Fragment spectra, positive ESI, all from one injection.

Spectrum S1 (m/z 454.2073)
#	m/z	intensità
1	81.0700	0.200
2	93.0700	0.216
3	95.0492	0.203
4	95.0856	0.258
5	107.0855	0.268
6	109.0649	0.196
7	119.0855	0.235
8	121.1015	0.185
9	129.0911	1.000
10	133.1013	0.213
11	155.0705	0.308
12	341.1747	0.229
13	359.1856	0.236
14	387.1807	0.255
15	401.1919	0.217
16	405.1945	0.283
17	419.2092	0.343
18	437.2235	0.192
C22H32NO9+; most likely C22H28O9 as [M+NH4]+. No structure assigned. A better scan would help confirm this. Estimated probability 0.84. Elutes at 507 s.
Peak assignments: 81.0700 C6H9+; 93.0700 C7H9+; 95.0492 C6H7O+; 95.0856 C7H11+; 107.0855 C8H11+; 109.0649 C7H9O+; 119.0855 C9H11+; 121.1015 C9H13+; 129.0911 C7H13O2+; 133.1013 C10H13+; 155.0705 C8H11O3+; 341.1747 C21H25O4+; 359.1856 C21H27O5+

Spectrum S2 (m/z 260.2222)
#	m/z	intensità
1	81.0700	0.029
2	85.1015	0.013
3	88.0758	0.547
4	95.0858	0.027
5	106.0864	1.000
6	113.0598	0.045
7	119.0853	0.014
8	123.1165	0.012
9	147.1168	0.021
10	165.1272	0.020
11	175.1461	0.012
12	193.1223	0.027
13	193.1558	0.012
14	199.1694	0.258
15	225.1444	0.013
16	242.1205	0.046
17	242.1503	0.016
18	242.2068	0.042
[M+H]+ of C14H29NO3, probably N,N-bis(2-hydroxyethyl)decanamide, CCCCCCCCCC(=O)N(CCO)CCO. Likely class: Fatty Acyls. Estimated probability 0.77. Elutes at 509 s.
Peak assignments: 88.0758 C4H10NO+; 106.0864 C4H12NO2+; 113.0598 C6H9O2+; 199.1694 C12H23O2+
Ranked candidates for C14H29NO3 [M+H]+: 0.77 N,N-bis(2-hydroxyethyl)decanamide, CCCCCCCCCC(=O)N(CCO)CCO; 0.23 none of these

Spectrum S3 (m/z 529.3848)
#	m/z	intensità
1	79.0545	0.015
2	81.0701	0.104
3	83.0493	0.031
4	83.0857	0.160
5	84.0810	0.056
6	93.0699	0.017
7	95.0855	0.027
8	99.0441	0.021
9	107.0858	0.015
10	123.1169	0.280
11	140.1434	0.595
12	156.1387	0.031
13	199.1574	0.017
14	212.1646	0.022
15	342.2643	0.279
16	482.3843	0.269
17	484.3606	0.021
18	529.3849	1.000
C28H53N2O7+; most likely C28H52N2O7 as [M+H]+. No structure assigned. Estimated probability 0.87. Elutes at 510 s.
Peak assignments: 81.0701 C6H9+; 83.0493 C5H7O+; 83.0857 C6H11+; 84.0810 C5H10N+; 95.0855 C7H11+; 123.1169 C9H15+; 140.1434 C9H18N+; 156.1387 C9H18NO+; 342.2643 C19H36NO4+; 529.3849 precursor

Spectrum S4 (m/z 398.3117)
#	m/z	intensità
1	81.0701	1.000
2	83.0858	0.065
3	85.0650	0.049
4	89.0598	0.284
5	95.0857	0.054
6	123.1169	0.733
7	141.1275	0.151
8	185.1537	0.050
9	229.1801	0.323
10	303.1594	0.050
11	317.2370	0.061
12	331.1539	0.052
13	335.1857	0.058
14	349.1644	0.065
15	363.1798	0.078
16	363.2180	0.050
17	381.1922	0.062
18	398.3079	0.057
Best ion formula, uncertain: C19H44NO7+. Estimated probability 0.67. Elutes at 515 s.
Peak assignments: 81.0701 C6H9+; 83.0858 C6H11+; 85.0650 C5H9O+; 89.0598 C4H9O2+; 95.0857 C7H11+; 123.1169 C9H15+; 141.1275 C9H17O+; 185.1537 C11H21O2+; 398.3079 precursor

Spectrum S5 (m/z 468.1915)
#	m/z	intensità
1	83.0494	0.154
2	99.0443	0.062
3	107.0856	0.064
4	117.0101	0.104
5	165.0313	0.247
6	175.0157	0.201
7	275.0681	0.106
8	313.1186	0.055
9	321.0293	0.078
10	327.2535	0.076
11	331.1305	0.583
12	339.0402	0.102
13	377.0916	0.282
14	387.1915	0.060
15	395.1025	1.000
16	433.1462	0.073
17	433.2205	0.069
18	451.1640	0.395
Neutral losses: NH3 to 451.1640. Small ions: 107.0856 C8H11+, 99.0443 C5H7O2+, 83.0494 C5H7O+. Elutes at 516 s.

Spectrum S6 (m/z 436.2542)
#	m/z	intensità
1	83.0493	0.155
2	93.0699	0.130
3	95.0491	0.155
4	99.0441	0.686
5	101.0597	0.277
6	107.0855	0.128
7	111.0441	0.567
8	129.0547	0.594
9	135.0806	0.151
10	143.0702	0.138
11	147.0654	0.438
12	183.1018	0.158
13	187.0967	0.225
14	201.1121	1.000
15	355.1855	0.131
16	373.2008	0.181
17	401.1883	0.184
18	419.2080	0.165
C20H38NO9+; most likely C20H34O9 as [M+NH4]+. No structure assigned. Estimated probability 0.85. Elutes at 517 s.
Peak assignments: 83.0493 C5H7O+; 93.0699 C7H9+; 95.0491 C6H7O+; 99.0441 C5H7O2+; 101.0597 C5H9O2+; 107.0855 C8H11+; 111.0441 C6H7O2+; 129.0547 C6H9O3+; 135.0806 C9H11O+; 143.0702 C7H11O3+; 147.0654 C6H11O4+; 183.1018 C10H15O3+; 187.0967 C9H15O4+; 201.1121 C10H17O4+

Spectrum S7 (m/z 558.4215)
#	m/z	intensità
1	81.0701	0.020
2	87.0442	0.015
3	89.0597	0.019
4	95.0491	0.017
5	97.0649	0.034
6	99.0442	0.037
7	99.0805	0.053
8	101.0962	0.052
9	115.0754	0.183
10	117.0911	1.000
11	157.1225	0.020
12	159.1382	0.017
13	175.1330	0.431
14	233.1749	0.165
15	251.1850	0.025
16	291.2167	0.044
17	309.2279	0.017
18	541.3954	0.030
[M+NH4]+ of C27H56O10; best candidate, uncertain: PPG (9), CC(O)COC(C)COC(C)COC(C)COC(C)COC(C)COC(C)COC(C)COC(C)CO. Estimated probability 0.67. Elutes at 521 s.
Peak assignments: 99.0805 C6H11O+; 101.0962 C6H13O+; 115.0754 C6H11O2+; 117.0911 C6H13O2+; 175.1330 C9H19O3+; 233.1749 C12H25O4+; 291.2167 C15H31O5+
Ranked candidates for C27H56O10 [M+NH4]+: 0.67 PPG (9), CC(O)COC(C)COC(C)COC(C)COC(C)COC(C)COC(C)COC(C)COC(C)CO; 0.33 none of these

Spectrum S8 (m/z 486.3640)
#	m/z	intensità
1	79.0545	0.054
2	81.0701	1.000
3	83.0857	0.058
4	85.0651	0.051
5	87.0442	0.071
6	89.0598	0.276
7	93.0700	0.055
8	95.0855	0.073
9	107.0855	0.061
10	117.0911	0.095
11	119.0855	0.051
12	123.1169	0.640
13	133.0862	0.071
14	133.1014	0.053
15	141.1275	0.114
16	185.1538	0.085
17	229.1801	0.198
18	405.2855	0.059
C23H52NO9+; most likely C23H48O9 as [M+NH4]+. No structure assigned. Estimated probability 0.88. Elutes at 523 s.
Peak assignments: 79.0545 C6H7+; 81.0701 C6H9+; 83.0857 C6H11+; 85.0651 C5H9O+; 87.0442 C4H7O2+; 89.0598 C4H9O2+; 93.0700 C7H9+; 95.0855 C7H11+; 107.0855 C8H11+; 117.0911 C6H13O2+; 119.0855 C9H11+; 123.1169 C9H15+; 133.0862 C6H13O3+; 133.1014 C10H13+; 141.1275 C9H17O+; 185.1538 C11H21O2+; 229.1801 C13H25O3+; 405.2855 C21H41O7+

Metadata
Source given for the study: environmental samples
Instrument: Q Exactive
Study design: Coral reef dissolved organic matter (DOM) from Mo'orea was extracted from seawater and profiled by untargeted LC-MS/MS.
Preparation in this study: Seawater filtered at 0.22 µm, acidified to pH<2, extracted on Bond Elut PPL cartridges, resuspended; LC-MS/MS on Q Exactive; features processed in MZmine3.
Setting: coral reef, Mo'orea
Method: Q Exactive LC-MS/MS, PPL extract
Material: seawater DOM (PPL extract)
Data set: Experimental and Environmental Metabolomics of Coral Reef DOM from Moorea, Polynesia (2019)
